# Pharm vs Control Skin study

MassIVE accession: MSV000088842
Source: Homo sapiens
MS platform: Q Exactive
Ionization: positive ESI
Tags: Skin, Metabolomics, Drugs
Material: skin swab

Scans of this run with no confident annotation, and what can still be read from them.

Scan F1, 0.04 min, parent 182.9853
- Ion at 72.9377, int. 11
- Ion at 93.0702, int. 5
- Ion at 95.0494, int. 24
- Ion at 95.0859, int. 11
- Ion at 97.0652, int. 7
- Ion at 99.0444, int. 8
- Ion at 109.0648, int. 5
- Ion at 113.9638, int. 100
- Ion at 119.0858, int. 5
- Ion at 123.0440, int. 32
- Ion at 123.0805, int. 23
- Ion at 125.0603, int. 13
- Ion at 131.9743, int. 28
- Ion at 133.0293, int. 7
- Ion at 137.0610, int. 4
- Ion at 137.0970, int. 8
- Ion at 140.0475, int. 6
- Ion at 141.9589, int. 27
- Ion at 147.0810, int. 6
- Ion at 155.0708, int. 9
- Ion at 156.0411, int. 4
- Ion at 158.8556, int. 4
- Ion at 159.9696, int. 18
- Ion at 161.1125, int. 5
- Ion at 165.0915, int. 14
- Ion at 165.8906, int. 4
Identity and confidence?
Likely iron adduct ion: FeC5H7N2O2+.

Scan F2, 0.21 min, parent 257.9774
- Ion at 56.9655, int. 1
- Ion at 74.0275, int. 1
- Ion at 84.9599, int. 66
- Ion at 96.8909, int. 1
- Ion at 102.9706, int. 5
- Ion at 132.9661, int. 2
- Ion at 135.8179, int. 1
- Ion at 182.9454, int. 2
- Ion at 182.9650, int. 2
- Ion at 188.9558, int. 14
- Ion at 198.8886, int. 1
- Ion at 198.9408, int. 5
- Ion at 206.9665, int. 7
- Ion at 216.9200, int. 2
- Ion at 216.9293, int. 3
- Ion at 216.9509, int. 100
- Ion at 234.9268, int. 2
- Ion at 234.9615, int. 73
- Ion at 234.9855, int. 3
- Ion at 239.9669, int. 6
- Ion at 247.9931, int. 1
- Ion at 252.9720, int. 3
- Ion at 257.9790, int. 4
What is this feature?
Reads as inorganic or metal-containing ion.

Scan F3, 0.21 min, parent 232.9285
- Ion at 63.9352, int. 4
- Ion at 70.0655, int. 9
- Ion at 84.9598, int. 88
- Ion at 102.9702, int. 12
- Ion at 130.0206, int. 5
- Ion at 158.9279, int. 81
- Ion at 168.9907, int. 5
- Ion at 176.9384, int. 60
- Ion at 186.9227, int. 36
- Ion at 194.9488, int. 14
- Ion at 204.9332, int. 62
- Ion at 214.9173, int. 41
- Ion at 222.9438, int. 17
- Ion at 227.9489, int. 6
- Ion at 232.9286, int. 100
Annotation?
Reads as inorganic or metal-containing ion.

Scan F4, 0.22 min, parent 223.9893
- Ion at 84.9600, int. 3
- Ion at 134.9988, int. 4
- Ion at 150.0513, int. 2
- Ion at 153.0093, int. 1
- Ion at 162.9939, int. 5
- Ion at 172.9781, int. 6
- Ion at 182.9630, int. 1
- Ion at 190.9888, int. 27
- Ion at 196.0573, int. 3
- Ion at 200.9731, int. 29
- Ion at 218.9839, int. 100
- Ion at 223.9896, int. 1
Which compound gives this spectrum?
Reads as metal adduct ion.

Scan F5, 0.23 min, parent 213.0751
- Ion at 50.8972, int. 3
- Ion at 59.0548, int. 4
- Ion at 60.0448, int. 3
- Ion at 61.0290, int. 4 C2H5O2+
- Ion at 63.9498, int. 4
- Ion at 63.9538, int. 3
- Ion at 73.0287, int. 9 C3H5O2+
- Ion at 82.9451, int. 5
- Ion at 85.0285, int. 10 C4H5O2+
- Ion at 96.9220, int. 7
- Ion at 110.0714, int. 90 C5H8N3+
- Ion at 122.0713, int. 13 C6H8N3+
- Ion at 127.9693, int. 17
- Ion at 146.9966, int. 9
- Ion at 150.0667, int. 8
- Ion at 155.0190, int. 5
- Ion at 156.0771, int. 49 C6H10N3O2+
- Ion at 167.0928, int. 12
- Ion at 171.9584, int. 6
- Ion at 178.0612, int. 13
- Ion at 195.0646, int. 12 C6H12KN4O+
- Ion at 195.0877, int. 22
- Ion at 196.0484, int. 100 C6H11KN3O2+
- Ion at 208.0126, int. 5
- Ion at 213.0750, int. 58 C6H14KN4O2+ precursor
Annotation?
[M+K]+ of C6H14N4O2; best candidate, uncertain: Arginine, NC(N)=NCCCC(N)C(=O)O. Another ion of the same compound would help confirm this.

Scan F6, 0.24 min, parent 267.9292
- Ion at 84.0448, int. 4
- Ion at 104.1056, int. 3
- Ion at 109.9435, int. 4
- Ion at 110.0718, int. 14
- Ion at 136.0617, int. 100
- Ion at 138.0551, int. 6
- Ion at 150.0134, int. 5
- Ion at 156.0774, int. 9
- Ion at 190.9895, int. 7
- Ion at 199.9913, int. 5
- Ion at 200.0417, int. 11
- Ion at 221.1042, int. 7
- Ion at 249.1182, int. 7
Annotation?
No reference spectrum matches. Formula: undetermined.

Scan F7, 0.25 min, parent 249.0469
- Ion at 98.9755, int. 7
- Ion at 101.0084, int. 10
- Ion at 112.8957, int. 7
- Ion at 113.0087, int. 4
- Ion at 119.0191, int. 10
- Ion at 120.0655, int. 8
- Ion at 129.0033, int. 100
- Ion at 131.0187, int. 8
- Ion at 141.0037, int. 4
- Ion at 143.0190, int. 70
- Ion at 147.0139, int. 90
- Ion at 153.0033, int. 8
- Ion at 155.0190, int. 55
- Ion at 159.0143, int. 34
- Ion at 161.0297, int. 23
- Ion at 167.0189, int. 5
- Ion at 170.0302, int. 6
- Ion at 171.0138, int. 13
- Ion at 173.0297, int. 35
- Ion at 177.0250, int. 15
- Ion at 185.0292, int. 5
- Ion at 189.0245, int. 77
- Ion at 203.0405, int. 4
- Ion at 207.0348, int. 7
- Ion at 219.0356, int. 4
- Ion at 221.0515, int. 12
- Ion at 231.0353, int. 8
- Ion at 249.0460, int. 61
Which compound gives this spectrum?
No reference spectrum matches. Formula: undetermined. Losses from the precursor: CO to 221.0515.

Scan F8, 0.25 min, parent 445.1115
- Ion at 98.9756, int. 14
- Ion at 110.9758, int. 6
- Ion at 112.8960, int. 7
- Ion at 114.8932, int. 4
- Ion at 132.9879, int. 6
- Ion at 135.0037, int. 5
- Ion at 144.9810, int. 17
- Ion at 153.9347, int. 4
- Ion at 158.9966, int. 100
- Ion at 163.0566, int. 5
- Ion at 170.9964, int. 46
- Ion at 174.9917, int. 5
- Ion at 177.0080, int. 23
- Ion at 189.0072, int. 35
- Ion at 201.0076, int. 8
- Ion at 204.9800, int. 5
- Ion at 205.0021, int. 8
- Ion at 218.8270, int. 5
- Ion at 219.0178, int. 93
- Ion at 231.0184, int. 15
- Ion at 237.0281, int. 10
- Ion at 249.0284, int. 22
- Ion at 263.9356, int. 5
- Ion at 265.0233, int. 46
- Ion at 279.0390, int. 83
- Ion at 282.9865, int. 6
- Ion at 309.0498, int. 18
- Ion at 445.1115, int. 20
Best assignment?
Reads as metal adduct ion.

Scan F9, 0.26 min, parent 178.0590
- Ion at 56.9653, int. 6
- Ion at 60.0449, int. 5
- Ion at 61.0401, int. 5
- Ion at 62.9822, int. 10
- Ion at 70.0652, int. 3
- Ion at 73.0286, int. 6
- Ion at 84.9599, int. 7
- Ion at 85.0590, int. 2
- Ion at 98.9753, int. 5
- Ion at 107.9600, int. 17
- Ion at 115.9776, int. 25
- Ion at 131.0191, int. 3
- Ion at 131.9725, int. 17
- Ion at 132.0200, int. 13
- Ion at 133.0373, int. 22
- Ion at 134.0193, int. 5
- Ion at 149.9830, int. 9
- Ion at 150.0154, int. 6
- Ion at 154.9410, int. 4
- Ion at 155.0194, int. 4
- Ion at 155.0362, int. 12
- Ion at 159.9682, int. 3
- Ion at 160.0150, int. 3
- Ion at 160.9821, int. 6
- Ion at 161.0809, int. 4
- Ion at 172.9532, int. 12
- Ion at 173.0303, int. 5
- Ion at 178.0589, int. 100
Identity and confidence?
The ion is C6H9N3NaO2+. This scan alone may not settle the call.

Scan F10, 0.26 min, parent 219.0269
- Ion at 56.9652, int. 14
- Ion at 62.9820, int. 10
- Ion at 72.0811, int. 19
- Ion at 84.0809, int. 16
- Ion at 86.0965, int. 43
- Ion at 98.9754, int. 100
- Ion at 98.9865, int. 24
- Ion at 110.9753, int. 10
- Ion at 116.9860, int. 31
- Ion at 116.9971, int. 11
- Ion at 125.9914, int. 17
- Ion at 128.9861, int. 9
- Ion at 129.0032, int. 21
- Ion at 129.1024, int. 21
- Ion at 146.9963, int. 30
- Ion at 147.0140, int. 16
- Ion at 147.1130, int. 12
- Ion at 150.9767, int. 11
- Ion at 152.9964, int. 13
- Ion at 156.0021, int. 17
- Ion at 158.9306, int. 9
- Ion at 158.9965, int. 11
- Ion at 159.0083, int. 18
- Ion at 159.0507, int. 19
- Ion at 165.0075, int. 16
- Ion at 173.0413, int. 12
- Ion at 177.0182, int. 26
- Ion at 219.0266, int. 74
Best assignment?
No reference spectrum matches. Formula: undetermined.

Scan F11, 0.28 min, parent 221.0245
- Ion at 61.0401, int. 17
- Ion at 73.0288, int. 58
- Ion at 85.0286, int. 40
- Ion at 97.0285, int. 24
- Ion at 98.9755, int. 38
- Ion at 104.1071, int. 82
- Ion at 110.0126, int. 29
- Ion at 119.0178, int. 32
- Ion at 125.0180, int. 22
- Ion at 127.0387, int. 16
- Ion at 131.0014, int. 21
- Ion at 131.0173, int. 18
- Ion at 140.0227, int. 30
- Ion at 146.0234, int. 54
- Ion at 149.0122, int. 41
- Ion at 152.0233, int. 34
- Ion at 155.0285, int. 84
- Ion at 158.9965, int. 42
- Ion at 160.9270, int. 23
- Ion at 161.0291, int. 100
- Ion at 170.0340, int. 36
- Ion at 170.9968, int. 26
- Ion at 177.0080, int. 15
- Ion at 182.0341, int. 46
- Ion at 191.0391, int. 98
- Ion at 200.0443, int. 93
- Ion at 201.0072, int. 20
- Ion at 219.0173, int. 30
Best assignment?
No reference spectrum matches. Formula: undetermined. By mass alone: 97.0285 C5H5O2+, 85.0286 C4H5O2+, 73.0288 C3H5O2+.

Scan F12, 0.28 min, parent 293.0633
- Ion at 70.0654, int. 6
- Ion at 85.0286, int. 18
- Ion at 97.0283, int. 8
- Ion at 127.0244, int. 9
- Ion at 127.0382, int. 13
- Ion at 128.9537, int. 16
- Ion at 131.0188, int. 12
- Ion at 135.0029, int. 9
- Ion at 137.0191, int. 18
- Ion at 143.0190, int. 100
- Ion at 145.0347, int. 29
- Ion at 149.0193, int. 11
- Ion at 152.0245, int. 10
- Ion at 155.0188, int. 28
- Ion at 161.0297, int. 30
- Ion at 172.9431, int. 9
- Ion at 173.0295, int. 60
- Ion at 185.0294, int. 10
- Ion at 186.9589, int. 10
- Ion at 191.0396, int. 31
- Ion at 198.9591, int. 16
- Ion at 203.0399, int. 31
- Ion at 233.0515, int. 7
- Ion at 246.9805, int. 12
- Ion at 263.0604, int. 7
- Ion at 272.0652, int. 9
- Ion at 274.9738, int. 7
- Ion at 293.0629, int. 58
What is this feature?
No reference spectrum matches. Formula: undetermined. By mass alone: 97.0283 C5H5O2+, 85.0286 C4H5O2+, 70.0654 C4H8N+.

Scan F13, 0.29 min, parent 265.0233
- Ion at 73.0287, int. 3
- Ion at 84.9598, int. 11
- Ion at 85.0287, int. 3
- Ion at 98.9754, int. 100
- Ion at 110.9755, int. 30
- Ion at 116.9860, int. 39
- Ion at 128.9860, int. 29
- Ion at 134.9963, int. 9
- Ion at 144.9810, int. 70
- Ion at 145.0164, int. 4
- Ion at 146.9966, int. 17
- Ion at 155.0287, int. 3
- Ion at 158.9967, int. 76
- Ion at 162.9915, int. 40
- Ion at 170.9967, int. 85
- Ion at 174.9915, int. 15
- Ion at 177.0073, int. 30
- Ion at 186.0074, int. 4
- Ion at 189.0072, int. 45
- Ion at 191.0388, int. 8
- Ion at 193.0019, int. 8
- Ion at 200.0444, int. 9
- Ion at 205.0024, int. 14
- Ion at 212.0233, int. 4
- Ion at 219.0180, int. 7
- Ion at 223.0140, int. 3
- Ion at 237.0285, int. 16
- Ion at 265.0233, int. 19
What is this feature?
Likely calcium adduct ion: CaC7H13O8+.

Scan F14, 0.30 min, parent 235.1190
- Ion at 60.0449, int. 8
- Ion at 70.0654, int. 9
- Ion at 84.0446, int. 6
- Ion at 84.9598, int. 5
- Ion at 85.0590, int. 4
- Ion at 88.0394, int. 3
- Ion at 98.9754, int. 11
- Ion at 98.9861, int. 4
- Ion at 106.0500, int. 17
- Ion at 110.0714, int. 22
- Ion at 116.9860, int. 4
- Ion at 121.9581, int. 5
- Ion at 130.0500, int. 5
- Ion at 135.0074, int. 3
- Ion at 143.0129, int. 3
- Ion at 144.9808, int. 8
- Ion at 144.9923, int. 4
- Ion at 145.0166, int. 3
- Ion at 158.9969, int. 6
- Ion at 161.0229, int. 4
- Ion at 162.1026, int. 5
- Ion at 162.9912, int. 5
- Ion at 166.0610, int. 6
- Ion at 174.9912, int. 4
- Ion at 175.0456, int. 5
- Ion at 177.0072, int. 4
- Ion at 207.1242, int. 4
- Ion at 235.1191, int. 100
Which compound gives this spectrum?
[M+H]+ of C11H14N4O2; best candidate, uncertain: Cyclo(his-pro), O=C1C(Cc2cnc[nH]2)N=C(O)C2CCCN12.

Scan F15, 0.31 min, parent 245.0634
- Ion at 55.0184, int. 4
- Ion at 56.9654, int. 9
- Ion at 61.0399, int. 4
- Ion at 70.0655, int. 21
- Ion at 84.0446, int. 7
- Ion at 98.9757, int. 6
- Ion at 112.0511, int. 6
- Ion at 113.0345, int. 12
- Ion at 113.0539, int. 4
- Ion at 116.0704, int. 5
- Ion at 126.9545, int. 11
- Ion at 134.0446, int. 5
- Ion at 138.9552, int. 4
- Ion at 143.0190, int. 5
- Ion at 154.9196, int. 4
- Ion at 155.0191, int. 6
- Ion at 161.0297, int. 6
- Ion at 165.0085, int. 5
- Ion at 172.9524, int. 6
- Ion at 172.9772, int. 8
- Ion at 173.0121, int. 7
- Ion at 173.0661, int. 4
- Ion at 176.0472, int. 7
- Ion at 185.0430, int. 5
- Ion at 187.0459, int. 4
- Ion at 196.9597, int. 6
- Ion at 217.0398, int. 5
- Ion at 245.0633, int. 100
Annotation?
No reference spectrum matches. Formula: undetermined. Losses from the precursor: C2H4O2 to 185.0430. By mass alone: 113.0345 C4H5N2O2+, 112.0511 C4H6N3O+, 84.0446 C4H6NO+, 70.0655 C4H8N+, 55.0184 C3H3O+. Often a marker: 84.0446 (glutamate or glutamine fragment), 70.0655 (proline immonium); isomers are possible.

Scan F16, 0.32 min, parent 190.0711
- Ion at 56.0501, int. 35 C3H6N+
- Ion at 56.9653, int. 8
- Ion at 57.0340, int. 6 C3H5O+
- Ion at 61.0401, int. 5
- Ion at 70.0656, int. 12 C4H8N+
- Ion at 72.0448, int. 16 C3H6NO+
- Ion at 74.0604, int. 7 C3H8NO+
- Ion at 82.0290, int. 7 C4H4NO+
- Ion at 84.0446, int. 12 C4H6NO+
- Ion at 84.9598, int. 7
- Ion at 98.0602, int. 41 C5H8NO+
- Ion at 100.0394, int. 100 C4H6NO2+
- Ion at 102.0551, int. 46 C4H8NO2+
- Ion at 105.9630, int. 17
- Ion at 126.0550, int. 5 C6H8NO2+
- Ion at 127.9691, int. 7
- Ion at 128.0345, int. 6 C5H6NO3+
- Ion at 130.0500, int. 13 C5H8NO3+
- Ion at 130.0977, int. 37
- Ion at 143.9622, int. 6
- Ion at 144.0657, int. 90 C6H10NO3+
- Ion at 144.1019, int. 11
- Ion at 146.0449, int. 46 C5H8NO4+
- Ion at 154.0354, int. 17
- Ion at 161.9718, int. 7
- Ion at 165.0074, int. 9
- Ion at 172.0454, int. 15
- Ion at 190.0713, int. 8 C7H12NO5+ precursor
Annotation?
Likely formula C7H11NO5 ([M+H]+, ion C7H12NO5+).

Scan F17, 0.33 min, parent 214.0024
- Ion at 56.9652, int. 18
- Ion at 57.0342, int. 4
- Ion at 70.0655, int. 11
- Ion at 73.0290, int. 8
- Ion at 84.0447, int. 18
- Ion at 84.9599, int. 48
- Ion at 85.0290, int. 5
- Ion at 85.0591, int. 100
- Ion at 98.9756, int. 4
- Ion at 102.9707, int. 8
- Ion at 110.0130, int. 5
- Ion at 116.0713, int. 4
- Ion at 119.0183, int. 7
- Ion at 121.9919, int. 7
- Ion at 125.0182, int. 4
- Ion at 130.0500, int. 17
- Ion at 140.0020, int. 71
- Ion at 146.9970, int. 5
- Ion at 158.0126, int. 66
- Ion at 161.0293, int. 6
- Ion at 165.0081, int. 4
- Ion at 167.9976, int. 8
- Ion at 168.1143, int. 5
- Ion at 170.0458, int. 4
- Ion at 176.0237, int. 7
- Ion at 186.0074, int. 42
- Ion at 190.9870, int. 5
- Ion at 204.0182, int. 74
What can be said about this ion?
Likely calcium adduct ion: CaC6H8NO5+.

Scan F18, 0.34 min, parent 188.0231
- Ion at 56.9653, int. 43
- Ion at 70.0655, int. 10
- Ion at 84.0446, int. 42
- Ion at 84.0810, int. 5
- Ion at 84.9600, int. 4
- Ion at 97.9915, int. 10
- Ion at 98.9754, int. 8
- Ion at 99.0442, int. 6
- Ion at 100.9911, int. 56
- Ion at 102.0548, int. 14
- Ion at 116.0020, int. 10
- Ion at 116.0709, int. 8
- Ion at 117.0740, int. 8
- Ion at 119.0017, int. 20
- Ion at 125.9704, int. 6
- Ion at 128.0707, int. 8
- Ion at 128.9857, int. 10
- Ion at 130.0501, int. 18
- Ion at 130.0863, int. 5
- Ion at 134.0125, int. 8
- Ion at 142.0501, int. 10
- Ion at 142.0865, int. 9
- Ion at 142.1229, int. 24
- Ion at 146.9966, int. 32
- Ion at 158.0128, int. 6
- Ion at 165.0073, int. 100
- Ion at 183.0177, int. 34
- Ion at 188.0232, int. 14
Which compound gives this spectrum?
Likely calcium adduct ion: CaC5H10NO4+.

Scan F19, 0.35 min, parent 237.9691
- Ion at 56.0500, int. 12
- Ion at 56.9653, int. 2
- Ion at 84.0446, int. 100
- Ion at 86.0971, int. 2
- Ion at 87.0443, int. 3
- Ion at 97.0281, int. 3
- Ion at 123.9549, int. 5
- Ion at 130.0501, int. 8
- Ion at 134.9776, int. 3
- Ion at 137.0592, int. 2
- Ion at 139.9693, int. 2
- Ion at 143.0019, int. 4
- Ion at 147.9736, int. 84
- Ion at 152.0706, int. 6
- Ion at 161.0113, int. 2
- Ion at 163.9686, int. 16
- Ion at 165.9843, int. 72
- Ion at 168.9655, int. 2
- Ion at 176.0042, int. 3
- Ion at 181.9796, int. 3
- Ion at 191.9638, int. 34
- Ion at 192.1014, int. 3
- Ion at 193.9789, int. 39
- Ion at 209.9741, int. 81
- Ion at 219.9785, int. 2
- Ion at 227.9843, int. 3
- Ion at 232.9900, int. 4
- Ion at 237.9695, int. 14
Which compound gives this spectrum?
Reads as inorganic or metal-containing ion.
